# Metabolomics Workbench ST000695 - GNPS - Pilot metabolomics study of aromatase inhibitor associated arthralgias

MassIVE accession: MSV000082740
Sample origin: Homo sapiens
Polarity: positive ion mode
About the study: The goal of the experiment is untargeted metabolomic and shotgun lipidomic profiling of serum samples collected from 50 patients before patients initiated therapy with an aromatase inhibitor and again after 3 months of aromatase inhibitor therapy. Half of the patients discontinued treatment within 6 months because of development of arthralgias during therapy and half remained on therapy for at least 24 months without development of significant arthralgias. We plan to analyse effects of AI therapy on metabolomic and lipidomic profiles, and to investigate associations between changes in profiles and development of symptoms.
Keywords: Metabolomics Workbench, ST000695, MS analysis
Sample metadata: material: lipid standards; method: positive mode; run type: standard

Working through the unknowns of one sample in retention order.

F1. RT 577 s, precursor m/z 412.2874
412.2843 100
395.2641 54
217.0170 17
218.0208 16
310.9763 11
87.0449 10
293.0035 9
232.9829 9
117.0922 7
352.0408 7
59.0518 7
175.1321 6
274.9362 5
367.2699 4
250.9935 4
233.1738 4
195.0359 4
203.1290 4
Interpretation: Neutral losses: NH3 to 395.2641. Fragments with one fitting formula: 117.0922 C6H13O2+, 87.0449 C4H7O2+. No confident formula. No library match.

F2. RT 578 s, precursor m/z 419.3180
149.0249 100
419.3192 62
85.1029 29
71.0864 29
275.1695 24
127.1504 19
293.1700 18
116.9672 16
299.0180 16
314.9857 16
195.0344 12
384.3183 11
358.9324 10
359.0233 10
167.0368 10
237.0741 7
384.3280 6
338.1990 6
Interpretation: Composition C26H43O4+; not identified further. This scan alone may not settle the call.

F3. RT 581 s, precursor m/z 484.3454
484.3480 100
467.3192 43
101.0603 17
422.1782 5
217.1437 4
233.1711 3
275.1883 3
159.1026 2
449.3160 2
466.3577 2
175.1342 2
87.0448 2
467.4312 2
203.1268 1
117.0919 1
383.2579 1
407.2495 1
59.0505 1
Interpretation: Neutral losses: NH3 to 467.3192. Formula candidates: C30H46NO4+ (65% of fragment height). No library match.

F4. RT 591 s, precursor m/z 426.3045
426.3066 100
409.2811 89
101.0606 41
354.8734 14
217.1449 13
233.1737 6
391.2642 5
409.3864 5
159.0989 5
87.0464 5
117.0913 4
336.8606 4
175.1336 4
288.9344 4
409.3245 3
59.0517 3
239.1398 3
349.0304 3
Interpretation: Tentative composition C20H44NO8+.
Peak formulas, by exact mass: 426.3066 precursor; 409.2811 C20H41O8+ loss of NH3; 233.1737 C12H25O4+ loss of C8H19NO4; 217.1449 C11H21O4+; 175.1336 C9H19O3+; 117.0913 C6H13O2+; 101.0606 C5H9O2+
Chance of each structure for C20H40O8 [M+NH4]+: CC(=O)OCC(C)OCC(C)OCC(C)OCC(C)OCC(C)OCC(C)O (in silico) (0.11); other (0.89)

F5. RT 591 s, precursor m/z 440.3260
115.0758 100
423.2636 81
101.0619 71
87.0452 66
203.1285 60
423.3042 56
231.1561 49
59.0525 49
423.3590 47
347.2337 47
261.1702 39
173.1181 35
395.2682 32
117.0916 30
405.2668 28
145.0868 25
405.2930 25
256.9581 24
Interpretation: Neutral losses: C2H7N to 395.2682. Fragments with one fitting formula: 87.0452 C4H7O2+. No confident formula. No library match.

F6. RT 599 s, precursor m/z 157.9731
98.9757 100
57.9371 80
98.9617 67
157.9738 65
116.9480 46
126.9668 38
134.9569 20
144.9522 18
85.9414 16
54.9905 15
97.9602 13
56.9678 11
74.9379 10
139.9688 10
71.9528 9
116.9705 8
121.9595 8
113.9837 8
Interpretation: Reads as inorganic or metal-containing ion.

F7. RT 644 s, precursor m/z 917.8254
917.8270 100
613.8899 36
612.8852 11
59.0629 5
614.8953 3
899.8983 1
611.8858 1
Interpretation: Composition C57H109N2O6+; not identified further. This ion alone may not settle the call.

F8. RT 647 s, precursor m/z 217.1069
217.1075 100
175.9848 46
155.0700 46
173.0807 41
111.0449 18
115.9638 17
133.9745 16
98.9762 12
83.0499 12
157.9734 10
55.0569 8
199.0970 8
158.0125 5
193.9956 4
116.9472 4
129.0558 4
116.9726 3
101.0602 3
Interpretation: Composition C10H17O5+; not identified further.
Peak formulas, by exact mass: 217.1075 precursor; 199.0970 C10H15O4+ loss of H2O; 173.0807 C8H13O4+ loss of C2H4O; 155.0700 C8H11O3+ loss of C2H6O2; 129.0558 C6H9O3+ loss of C4H8O2; 111.0449 C6H7O2+ loss of C4H10O3; 101.0602 C5H9O2+ loss of C5H8O3; 83.0499 C5H7O+ loss of C5H10O4
